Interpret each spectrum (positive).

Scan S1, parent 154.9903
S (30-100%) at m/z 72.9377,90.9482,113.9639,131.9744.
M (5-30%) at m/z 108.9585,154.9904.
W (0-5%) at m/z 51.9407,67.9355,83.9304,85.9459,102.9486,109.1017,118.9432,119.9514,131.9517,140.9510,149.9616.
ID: Reads as inorganic or metal-containing ion. Eluted at 181 s.

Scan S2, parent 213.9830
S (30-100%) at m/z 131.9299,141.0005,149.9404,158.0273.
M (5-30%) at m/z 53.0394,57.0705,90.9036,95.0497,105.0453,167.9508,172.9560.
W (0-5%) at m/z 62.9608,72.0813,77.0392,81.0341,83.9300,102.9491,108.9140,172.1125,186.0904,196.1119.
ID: Unknown. Eluted at 179 s.

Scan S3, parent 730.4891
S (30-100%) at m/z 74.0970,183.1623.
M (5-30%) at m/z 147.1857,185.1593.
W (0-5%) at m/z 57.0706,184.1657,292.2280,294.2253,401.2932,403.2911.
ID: Tentative formulas, best first: C42H68NO9+ (score 0.54, explains 64%). Top candidate: [M+H]+ of C42H67NO9. Assuming C42H68NO9+: fragments: 292.2280 C18H30NO2+, 74.0970 C4H12N+. Eluted at 181 s.

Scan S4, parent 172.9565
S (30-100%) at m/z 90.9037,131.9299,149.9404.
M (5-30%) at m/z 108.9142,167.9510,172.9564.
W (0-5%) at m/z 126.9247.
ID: Reads as inorganic or metal-containing ion. Eluted at 189 s.

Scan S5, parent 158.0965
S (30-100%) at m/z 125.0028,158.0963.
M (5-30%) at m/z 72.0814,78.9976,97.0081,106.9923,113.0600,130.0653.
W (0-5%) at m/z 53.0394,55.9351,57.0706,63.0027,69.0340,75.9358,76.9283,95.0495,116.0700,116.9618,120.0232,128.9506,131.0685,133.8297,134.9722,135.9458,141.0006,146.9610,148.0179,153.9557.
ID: By mass alone: 130.0653 C9H8N+. Eluted at 176 s.

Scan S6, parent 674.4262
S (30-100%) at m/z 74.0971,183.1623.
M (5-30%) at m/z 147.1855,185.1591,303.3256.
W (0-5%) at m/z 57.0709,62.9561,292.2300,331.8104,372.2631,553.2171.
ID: By mass alone: 74.0971 C4H12N+. Tentative formulas, best first: C38H60NO9+ (score 0.45, explains 53%). Eluted at 179 s.

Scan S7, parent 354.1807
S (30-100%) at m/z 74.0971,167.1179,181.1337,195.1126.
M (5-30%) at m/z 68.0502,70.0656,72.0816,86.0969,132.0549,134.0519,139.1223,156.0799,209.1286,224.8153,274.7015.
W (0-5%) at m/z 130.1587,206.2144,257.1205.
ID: Tentative composition C20H24N3O3+. Eluted at 183 s.
Assigned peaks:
m/z 209.1286 C11H17N2O2+
m/z 195.1126 C10H15N2O2+
m/z 181.1337 C10H17N2O+
m/z 167.1179 C9H15N2O+
m/z 139.1223 C8H15N2+
m/z 132.0549 C7H6N3+
m/z 86.0969 C5H12N+
m/z 74.0971 C4H12N+
m/z 72.0816 C4H10N+
m/z 70.0656 C4H8N+
m/z 68.0502 C4H6N+

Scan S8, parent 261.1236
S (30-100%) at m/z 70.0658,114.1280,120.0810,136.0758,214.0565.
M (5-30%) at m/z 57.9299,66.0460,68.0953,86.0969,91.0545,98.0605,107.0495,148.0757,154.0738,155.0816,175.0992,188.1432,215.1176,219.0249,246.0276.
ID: [M+H]+ of C14H16N2O3; probably cyclo(tyrosyl-prolyl), O=C1NC(Cc2ccc(O)cc2)C(=O)N2CCCC12 or a near isomer. Class: Carboxylic acids and derivatives. Eluted at 186 s.
Assigned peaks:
m/z 215.1176 C13H15N2O+
m/z 155.0816 C7H11N2O2+
m/z 148.0757 C9H10NO+
m/z 136.0758 C8H10NO+
m/z 120.0810 C8H10N+
m/z 107.0495 C7H7O+
m/z 98.0605 C5H8NO+
m/z 91.0545 C7H7+
m/z 86.0969 C5H12N+
m/z 70.0658 C4H8N+
Chance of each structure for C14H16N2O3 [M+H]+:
cyclo(tyrosyl-prolyl), O=C1NC(Cc2ccc(O)cc2)C(=O)N2CCCC12, p=80%
not listed, p=20%

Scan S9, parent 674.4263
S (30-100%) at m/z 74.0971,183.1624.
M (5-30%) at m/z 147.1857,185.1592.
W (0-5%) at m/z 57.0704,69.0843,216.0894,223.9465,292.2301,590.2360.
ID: By mass alone: 74.0971 C4H12N+. Tentative formulas, best first: C38H60NO9+ (score 0.36, explains 58%). Eluted at 184 s.

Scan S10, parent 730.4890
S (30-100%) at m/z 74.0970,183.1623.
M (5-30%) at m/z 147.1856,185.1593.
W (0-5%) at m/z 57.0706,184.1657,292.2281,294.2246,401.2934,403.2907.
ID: By mass alone: 74.0970 C4H12N+. Tentative formulas, best first: C42H68NO9+ (score 0.59, explains 64%). Top candidate: [M+H]+ of C42H67NO9. Eluted at 186 s.

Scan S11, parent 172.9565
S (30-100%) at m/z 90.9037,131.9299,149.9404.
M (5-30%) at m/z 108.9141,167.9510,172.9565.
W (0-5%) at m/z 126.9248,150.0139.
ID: Reads as inorganic or metal-containing ion. Eluted at 184 s.

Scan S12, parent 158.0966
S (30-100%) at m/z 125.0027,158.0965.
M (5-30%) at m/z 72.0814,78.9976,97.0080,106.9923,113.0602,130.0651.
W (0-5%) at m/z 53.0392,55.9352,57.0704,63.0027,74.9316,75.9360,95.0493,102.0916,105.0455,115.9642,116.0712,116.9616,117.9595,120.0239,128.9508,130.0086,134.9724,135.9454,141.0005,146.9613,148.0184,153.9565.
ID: Tentative composition C11H12N+. May be an in-source fragment. Much of the strong signal is not assigned to this ion. Eluted at 183 s.

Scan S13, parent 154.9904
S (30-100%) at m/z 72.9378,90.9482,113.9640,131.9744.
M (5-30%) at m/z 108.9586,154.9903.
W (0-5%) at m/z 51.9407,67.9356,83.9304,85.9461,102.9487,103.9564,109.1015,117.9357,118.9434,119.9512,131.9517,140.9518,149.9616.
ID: Reads as inorganic or metal-containing ion. Eluted at 176 s.

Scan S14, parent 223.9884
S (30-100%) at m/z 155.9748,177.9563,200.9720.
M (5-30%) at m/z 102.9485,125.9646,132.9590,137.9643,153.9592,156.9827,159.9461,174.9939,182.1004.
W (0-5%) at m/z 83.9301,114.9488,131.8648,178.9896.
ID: Reads as inorganic or metal-containing ion. Eluted at 175 s.

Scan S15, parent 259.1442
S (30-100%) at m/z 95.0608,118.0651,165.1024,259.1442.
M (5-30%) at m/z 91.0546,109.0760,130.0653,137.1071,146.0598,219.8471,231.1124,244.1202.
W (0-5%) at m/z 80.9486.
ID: Ion C15H19N2O2+, likely [M+H]+ of C15H18N2O2; structure open. Eluted at 177 s.
Assigned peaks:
m/z 259.1442 precursor
m/z 244.1202 C14H16N2O2+•
m/z 231.1124 C13H15N2O2+
m/z 165.1024 C9H13N2O+
m/z 146.0598 C9H8NO+
m/z 137.1071 C8H13N2+
m/z 130.0653 C9H8N+
m/z 118.0651 C8H8N+
m/z 109.0760 C6H9N2+
m/z 95.0608 C5H7N2+
m/z 91.0546 C7H7+

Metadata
Source: Bacillus subtilis
Treatment: sulfamethoxazole
Project: ChemProp2-Xenobiotic Metabolism
Tags: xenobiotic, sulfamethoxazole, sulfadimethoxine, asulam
